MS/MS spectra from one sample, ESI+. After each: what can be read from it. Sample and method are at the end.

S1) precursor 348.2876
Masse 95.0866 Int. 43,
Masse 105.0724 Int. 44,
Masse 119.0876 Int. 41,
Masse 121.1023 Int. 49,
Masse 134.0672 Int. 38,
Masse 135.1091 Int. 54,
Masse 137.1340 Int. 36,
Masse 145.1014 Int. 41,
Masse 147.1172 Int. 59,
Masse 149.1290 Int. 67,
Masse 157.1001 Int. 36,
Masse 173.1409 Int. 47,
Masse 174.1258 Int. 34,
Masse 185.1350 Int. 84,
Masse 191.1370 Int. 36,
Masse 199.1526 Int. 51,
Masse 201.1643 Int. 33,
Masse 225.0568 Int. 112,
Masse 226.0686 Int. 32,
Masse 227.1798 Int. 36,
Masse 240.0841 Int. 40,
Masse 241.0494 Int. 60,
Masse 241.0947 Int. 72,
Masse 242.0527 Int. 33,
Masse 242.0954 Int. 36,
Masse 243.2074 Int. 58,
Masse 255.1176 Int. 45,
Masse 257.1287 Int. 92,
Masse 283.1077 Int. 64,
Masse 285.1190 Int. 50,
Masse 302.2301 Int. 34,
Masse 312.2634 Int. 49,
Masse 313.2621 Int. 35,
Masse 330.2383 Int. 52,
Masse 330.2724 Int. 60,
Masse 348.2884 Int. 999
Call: Best ion formula, uncertain: C22H38NO2+. Retention time: 4.2 min.

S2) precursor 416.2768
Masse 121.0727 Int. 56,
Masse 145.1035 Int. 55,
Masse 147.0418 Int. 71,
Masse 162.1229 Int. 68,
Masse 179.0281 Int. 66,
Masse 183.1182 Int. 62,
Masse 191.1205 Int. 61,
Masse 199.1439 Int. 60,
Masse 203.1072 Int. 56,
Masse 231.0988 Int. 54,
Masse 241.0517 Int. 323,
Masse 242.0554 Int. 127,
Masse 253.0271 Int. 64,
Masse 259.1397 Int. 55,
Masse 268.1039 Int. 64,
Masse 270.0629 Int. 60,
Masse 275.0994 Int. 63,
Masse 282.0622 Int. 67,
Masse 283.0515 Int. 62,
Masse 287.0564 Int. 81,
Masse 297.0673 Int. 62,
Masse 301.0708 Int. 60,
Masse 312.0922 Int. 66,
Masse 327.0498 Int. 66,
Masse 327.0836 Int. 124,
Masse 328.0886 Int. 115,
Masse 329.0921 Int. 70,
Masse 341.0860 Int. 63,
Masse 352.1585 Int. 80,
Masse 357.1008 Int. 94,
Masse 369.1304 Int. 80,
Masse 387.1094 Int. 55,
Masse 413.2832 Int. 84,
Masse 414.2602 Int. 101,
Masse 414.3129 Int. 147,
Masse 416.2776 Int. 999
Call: Best ion formula, uncertain: C23H39NNaO4+. This ion alone may not settle the call. Retention time: 4.2 min.

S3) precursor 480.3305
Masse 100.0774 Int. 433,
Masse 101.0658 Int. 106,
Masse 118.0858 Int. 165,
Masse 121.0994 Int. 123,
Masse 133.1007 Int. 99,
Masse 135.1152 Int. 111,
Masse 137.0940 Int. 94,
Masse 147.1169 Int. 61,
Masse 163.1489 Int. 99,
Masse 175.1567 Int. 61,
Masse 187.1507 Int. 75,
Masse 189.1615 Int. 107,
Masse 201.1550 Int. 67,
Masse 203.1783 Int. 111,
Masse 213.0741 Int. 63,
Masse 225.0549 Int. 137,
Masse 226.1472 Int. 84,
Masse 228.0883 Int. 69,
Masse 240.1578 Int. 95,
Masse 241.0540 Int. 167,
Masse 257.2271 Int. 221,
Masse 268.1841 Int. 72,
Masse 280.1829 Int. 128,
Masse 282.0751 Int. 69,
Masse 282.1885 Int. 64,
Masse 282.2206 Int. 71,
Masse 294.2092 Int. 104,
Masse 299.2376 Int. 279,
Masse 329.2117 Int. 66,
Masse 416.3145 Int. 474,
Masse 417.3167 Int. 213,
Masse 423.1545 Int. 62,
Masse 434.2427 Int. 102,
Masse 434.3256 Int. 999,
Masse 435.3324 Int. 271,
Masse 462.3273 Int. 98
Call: Best ion formula, uncertain: C27H46NO6+. Retention time: 4.3 min.
Peak formulas, by exact mass: 118.0858 C5H12NO2+; 121.0994 C9H13+; 133.1007 C10H13+; 135.1152 C10H15+; 147.1169 C11H15+; 163.1489 C12H19+; 203.1783 C15H23+; 213.0741 C10H13O5+; 225.0549 C14H9O3+; 240.1578 C13H22NO3+; 257.2271 C19H29+; 282.1885 C12H28NO6+; 299.2376 C21H31O+; 416.3145 C26H42NO3+ loss of CH2O2 + H2O; 434.3256 C26H44NO4+ loss of CH2O2

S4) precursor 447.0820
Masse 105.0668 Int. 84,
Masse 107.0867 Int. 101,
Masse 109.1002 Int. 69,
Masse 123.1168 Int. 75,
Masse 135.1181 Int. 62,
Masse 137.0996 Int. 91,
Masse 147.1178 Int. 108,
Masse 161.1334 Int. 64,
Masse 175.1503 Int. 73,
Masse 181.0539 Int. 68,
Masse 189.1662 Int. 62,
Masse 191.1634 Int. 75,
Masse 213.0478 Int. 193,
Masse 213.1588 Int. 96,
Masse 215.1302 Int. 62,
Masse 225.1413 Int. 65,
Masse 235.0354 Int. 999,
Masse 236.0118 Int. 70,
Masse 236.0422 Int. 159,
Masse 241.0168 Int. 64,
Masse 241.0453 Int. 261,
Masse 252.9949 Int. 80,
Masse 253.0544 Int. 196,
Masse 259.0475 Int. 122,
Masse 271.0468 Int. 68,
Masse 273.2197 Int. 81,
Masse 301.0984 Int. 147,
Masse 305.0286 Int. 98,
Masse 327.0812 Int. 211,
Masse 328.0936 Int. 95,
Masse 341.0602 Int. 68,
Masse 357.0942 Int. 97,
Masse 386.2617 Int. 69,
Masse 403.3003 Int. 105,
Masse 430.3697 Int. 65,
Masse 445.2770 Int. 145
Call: [2M+Na]+ of C13H8O3, probably urolithin B, O=c1oc2cc(O)ccc2c2ccccc12. Class: Coumarins and derivatives. This ion alone may not settle the call. Retention time: 4.4 min.
Peak formulas, by exact mass: 235.0354 C13H8NaO3+

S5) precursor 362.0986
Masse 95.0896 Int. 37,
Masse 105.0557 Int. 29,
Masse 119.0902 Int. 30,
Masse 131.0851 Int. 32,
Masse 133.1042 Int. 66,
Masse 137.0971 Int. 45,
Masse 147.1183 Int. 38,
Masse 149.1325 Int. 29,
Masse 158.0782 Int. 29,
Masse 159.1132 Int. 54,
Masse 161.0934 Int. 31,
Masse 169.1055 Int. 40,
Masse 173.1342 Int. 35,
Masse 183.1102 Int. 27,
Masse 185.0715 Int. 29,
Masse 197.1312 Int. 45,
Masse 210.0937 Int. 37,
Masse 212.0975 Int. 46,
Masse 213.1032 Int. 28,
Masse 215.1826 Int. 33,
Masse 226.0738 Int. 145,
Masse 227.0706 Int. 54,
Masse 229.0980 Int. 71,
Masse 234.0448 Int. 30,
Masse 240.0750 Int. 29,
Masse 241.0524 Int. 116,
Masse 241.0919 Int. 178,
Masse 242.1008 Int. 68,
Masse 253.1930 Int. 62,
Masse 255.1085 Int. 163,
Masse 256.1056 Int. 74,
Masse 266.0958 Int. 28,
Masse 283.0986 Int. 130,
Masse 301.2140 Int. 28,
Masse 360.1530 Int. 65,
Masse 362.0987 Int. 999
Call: By mass alone: 149.1325 C11H17+, 137.0971 C9H13O+, 131.0851 C10H11+. Formula: undetermined. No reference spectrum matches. Retention time: 4.4 min.

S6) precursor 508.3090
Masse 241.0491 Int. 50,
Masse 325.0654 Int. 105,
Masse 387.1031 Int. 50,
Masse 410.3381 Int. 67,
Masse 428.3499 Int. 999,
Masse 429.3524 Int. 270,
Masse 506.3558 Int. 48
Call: Best ion formula, uncertain: C28H46NO5S+. Retention time: 4.5 min.
Peak formulas, by exact mass: 241.0491 C14H9O4+; 428.3499 C28H46NO2+ loss of SO3

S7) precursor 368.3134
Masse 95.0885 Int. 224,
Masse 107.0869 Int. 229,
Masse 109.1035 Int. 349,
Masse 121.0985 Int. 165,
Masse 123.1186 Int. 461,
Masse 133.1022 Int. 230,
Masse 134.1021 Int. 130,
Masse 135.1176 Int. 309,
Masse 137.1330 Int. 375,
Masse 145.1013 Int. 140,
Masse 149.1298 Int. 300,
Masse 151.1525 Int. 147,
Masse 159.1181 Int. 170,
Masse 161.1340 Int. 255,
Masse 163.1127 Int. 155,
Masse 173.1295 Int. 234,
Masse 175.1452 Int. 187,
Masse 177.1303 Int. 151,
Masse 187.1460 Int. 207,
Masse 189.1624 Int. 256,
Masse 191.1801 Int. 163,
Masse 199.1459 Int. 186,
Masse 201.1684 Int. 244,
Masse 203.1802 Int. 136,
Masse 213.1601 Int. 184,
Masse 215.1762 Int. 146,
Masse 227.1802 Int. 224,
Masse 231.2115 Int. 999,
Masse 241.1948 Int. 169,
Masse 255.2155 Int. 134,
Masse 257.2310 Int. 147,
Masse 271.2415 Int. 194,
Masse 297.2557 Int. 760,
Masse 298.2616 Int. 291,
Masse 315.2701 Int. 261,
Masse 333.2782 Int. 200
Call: Best ion formula, uncertain: C22H42NO3+. The call may need more than this one scan. Some main peaks are unassigned, so the spectrum may be mixed. Retention time: 4.6 min.

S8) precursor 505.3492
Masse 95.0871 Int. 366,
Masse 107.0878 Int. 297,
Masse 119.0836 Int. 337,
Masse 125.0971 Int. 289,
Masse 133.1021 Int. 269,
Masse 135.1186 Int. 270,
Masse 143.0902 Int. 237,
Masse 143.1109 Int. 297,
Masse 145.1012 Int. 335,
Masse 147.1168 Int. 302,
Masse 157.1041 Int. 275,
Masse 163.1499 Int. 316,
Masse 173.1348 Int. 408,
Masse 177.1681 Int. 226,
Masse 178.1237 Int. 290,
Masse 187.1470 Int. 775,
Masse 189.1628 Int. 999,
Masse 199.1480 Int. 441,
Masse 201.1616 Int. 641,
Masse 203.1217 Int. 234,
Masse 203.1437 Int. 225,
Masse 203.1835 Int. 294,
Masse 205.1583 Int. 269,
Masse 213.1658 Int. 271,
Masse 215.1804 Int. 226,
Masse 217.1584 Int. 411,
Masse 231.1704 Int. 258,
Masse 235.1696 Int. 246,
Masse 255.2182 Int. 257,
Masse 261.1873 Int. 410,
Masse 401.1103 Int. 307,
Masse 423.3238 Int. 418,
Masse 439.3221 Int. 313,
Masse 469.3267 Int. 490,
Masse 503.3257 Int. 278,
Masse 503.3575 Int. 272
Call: Composition C30H49O6+; not identified further. Retention time: 4.9 min.

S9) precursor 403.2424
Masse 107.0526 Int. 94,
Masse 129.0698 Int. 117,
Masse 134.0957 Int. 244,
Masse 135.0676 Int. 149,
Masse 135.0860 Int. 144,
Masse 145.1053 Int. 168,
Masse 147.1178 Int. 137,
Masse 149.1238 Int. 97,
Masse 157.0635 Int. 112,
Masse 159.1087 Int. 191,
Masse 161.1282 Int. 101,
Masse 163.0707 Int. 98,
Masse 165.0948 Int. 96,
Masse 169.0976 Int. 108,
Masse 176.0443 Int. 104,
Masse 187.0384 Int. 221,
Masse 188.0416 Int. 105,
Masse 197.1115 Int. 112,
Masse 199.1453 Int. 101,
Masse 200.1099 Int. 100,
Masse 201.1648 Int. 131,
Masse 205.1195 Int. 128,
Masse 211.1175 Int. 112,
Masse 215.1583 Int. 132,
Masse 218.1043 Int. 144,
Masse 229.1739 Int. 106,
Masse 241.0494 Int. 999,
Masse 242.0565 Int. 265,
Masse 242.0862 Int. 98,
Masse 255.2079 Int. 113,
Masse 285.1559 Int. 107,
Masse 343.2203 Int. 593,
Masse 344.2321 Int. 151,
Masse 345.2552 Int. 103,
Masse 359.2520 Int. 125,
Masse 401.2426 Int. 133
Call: Neutral losses: CO2 to 359.2520, C2H4O2 to 343.2203. By mass alone: 129.0698 C10H9+. Formula: undetermined. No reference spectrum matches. Retention time: 5.0 min.

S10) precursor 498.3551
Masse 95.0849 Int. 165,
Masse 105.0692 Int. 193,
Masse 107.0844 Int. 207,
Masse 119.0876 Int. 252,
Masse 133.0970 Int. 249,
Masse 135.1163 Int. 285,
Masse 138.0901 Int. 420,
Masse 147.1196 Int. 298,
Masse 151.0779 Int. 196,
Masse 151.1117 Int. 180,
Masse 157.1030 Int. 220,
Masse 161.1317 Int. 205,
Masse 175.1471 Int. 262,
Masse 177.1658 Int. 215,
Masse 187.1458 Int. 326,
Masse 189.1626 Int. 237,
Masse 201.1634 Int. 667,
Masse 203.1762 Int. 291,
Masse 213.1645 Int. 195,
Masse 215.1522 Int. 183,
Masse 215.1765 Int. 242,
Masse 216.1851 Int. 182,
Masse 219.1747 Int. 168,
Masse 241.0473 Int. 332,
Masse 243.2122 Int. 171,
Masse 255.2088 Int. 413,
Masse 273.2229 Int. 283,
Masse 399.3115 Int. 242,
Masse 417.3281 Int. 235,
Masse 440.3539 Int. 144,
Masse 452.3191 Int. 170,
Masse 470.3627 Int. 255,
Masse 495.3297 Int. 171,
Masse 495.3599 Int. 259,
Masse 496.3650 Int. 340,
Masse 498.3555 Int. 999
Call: Best ion formula, uncertain: C31H48NO4+. Retention time: 5.0 min.
Peak formulas, by exact mass: 95.0849 C7H11+; 105.0692 C8H9+; 107.0844 C8H11+; 135.1163 C10H15+; 138.0901 C8H12NO+; 151.1117 C10H15O+; 161.1317 C12H17+; 175.1471 C13H19+; 189.1626 C14H21+; 201.1634 C15H21+; 213.1645 C16H21+; 219.1747 C15H23O+; 241.0473 C14H9O4+; 243.2122 C18H27+; 255.2088 C19H27+; 273.2229 C19H29O+; 440.3539 C29H46NO2+ loss of C2H2O2; 470.3627 C30H48NO3+ loss of CO; 498.3555 C31H48NO4+ (precursor)

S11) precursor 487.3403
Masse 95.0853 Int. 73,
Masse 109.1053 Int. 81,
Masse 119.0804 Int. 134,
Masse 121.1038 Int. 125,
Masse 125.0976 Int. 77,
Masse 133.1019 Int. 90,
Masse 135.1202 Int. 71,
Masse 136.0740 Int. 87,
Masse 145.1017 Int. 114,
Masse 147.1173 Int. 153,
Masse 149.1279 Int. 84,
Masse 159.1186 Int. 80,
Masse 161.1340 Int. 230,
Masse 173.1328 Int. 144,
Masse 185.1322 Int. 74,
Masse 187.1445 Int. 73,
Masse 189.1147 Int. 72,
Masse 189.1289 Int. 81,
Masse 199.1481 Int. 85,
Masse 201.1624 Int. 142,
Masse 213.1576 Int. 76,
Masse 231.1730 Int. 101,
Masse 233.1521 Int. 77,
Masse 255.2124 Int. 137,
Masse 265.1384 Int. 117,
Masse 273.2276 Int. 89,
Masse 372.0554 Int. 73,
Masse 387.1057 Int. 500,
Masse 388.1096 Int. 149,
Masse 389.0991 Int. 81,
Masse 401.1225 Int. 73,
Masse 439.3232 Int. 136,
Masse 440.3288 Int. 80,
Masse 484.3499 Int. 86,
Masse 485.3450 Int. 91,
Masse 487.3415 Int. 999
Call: Best ion formula, uncertain: C30H47O5+. Retention time: 5.0 min.

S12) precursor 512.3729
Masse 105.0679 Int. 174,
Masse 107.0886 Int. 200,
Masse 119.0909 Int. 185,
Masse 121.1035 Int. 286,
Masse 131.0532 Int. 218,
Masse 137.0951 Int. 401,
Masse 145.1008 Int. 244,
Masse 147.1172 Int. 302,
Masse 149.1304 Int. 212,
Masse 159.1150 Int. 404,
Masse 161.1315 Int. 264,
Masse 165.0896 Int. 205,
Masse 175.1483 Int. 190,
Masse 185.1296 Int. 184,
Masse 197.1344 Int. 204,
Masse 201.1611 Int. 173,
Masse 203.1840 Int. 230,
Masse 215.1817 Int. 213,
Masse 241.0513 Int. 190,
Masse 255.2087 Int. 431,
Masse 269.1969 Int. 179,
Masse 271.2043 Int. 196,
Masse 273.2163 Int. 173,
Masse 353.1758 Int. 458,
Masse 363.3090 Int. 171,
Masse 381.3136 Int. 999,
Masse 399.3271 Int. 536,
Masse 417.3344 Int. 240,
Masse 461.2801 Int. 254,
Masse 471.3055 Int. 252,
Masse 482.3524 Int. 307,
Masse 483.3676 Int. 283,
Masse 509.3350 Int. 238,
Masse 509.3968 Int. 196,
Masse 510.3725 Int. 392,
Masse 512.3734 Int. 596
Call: By mass alone: 147.1172 C11H15+, 145.1008 C11H13+. Formula: undetermined. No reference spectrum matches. Retention time: 5.0 min.

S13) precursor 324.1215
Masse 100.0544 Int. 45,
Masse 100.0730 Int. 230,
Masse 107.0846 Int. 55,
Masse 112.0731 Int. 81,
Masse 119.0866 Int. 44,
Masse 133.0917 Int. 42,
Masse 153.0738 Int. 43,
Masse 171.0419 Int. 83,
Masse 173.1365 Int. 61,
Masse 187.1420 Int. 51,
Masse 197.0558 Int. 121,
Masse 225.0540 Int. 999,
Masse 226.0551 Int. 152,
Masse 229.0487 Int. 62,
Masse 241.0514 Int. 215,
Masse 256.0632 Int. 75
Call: Best ion formula, uncertain: C19H18NO4+. Retention time: 5.1 min.
Peak formulas, by exact mass: 107.0846 C8H11+; 119.0866 C9H11+; 225.0540 C14H9O3+ loss of C5H9NO; 229.0487 C13H9O4+ loss of C6H9N

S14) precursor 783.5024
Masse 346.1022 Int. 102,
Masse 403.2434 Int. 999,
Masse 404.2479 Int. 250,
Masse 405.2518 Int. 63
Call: Best ion formula, uncertain: C44H72NaO10+. Class: Prenol lipids. Retention time: 5.1 min.

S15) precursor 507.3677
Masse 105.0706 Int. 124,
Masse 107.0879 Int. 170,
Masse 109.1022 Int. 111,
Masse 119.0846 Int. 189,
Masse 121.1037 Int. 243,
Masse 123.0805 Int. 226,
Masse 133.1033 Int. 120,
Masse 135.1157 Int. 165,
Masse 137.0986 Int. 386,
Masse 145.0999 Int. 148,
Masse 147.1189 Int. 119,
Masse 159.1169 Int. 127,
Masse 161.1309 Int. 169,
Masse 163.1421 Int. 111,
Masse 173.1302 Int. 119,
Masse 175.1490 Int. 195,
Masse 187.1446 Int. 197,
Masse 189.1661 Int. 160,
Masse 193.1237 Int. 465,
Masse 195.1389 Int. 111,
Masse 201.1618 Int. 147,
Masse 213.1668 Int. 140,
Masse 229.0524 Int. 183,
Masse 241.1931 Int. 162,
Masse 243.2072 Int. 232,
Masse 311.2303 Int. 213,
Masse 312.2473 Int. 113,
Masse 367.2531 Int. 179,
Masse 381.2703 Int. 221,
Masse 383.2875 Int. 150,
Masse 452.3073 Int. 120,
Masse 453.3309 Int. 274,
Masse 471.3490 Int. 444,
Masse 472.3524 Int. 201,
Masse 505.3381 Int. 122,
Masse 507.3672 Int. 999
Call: Neutral losses: 2 H2O to 471.3490. By mass alone: 159.1169 C12H15+, 109.1022 C8H13+, 105.0706 C8H9+. Formula: undetermined. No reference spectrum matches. Retention time: 5.1 min.

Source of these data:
Source given for the study: animalia
MS platform: maXis
Preparation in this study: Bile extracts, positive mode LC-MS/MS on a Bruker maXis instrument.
Material: bile
Method: positive mode LC-MS/MS, maXis
Study: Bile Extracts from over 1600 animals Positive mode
